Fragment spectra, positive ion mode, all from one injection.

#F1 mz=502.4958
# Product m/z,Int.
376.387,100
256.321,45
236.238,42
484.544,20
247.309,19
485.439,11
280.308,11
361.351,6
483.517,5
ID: Best ion formula, uncertain: C34H64NO+. This scan alone may not settle the call. Some main peaks are unassigned, so the spectrum may be mixed. Eluted at 55.7 min.

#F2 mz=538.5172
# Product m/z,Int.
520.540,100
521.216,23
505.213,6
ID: Best ion formula, uncertain: C34H68NO3+. Some main peaks are unassigned, so the spectrum may be mixed. Eluted at 55.8 min.

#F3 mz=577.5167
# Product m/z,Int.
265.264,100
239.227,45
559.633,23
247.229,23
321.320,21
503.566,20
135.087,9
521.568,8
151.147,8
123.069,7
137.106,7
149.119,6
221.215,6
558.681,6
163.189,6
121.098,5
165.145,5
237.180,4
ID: Ion formula C37H69O4+; adduct and structure open. This scan alone may not settle the call. Some main peaks are unassigned, so the spectrum may be mixed. Eluted at 55.8 min.

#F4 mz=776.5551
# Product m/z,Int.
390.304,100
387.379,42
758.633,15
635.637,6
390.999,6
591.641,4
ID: Ion formula C45H79NO7P+; adduct and structure open. This scan alone may not settle the call. Eluted at 56.0 min.

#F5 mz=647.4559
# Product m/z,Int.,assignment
535.332,100,C34H48O3P+
591.396,61,C38H56O3P+
647.458,11,C42H64O3P+ precursor
479.270,6,C30H40O3P+
ID: [M+H]+ of C42H63O3P; probably Irgafos 168, CC(C)(C)c1ccc(OP(Oc2ccc(C(C)(C)C)cc2C(C)(C)C)Oc2ccc(C(C)(C)C)cc2C(C)(C)C)c(C(C)(C)C)c1 or a near isomer. Eluted at 56.0 min.
Structure candidates for C42H63O3P [M+H]+, most likely first: Irgafos 168, CC(C)(C)c1ccc(OP(Oc2ccc(C(C)(C)C)cc2C(C)(C)C)Oc2ccc(C(C)(C)C)cc2C(C)(C)C)c(C(C)(C)C)c1 0.41; not listed 0.59

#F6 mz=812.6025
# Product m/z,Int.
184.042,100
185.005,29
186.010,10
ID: Best ion formula, uncertain: C46H85NO8P+. The selected precursor is its M+2 isotope peak. Eluted at 56.2 min.

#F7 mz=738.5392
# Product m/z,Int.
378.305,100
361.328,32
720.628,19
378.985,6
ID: Ion formula C42H77NO7P+; adduct and structure open. Likely class: Glycerophospholipids. This scan alone may not settle the call. Eluted at 56.3 min.

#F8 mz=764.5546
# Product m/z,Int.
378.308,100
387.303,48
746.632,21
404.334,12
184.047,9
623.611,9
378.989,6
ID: Best ion formula, uncertain: C44H79NO7P+. This scan alone may not settle the call. Eluted at 57.0 min.

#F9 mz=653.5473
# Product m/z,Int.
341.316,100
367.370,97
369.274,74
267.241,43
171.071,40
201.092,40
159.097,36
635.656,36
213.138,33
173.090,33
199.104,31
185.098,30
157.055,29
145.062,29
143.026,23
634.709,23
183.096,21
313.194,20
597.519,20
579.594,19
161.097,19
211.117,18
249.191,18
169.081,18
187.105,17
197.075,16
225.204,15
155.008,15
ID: Ion formula C43H73O4+; adduct and structure open. This scan alone may not settle the call. Some main peaks are unassigned, so the spectrum may be mixed. Eluted at 57.0 min.

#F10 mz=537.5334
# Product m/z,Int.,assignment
282.278,100,C18H36NO+
299.305,52,C18H39N2O+
281.294,29,C18H37N2+
310.310,6,C20H40NO+
254.247,6,C16H32NO+
ID: C34H69N2O2+; most likely C34H68N2O2 as [M+H]+. No structure assigned. Likely class: Fatty Acyls. Eluted at 57.1 min.
Structure candidates for C34H68N2O2 [M+H]+, most likely first: N-[2-(hexadecanoylamino)ethyl]hexadecanamide, CCCCCCCCCCCCCCCC(=O)NCCNC(=O)CCCCCCCCCCCCCCC 0.30; CCCCCCCCCCCCCCCCCC(=O)NCCNC(=O)CCCCCCCCCCCCC (in silico) 0.04; not listed 0.66

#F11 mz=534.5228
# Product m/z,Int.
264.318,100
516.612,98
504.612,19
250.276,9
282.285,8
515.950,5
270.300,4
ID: Ion formula C35H68NO2+; adduct and structure open. This scan alone may not settle the call. Some main peaks are unassigned, so the spectrum may be mixed. Eluted at 57.2 min.

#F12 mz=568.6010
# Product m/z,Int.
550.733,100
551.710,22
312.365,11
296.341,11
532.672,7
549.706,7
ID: Ion formula C37H78NO2+; adduct and structure open. This scan alone may not settle the call. Eluted at 57.2 min.

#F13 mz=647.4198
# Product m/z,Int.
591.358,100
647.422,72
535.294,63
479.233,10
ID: Ranked ion formulas (unconfirmed): C30H63O14+ (92% of fragment height). The first would be C30H62O14 as [M+H]+. Under C30H63O14+: peaks explained: 591.358 C26H55O14+, 535.294 C22H47O14+, 479.233 C18H39O14+. Neutral losses: C4H8 to 591.358. Eluted at 57.3 min.

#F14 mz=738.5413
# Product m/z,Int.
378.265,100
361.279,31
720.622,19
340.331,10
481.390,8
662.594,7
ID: Best ion formula, uncertain: C42H77NO7P+. Likely class: Glycerophospholipids. Eluted at 57.3 min.

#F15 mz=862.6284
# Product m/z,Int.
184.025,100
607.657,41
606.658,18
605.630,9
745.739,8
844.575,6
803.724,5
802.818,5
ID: Best ion formula, uncertain: C50H89NO8P+. Eluted at 57.4 min.

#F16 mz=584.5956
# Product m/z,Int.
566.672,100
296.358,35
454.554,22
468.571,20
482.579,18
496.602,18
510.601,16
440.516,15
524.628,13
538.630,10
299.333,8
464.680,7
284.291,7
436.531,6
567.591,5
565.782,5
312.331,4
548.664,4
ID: Likely inorganic or metal-containing ion. Eluted at 57.4 min.

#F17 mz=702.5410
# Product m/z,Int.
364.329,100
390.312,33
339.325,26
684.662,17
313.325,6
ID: Ion formula C39H77NO7P+; adduct and structure open. This scan alone may not settle the call. Eluted at 57.4 min.

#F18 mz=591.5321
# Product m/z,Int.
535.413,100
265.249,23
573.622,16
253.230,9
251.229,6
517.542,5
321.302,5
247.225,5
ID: Best ion formula, uncertain: C38H71O4+. Some main peaks are unassigned, so the spectrum may be mixed. Eluted at 57.4 min.

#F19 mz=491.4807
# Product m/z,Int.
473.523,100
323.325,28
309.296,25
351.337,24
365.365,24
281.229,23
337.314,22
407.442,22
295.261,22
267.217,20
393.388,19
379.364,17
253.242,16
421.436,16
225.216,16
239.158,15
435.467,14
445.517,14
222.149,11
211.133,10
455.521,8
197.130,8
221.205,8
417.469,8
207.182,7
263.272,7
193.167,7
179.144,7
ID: Best ion formula, uncertain: C33H63O2+. This scan alone may not settle the call. Some main peaks are unassigned, so the spectrum may be mixed. Eluted at 57.5 min.

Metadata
Source: Homo sapiens
Acquired on: LTQ Orbitrap Velos
Method: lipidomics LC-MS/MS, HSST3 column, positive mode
Treatment: mock infection (control)
Time: 24 h
Material: primary lung fibroblasts
Dataset: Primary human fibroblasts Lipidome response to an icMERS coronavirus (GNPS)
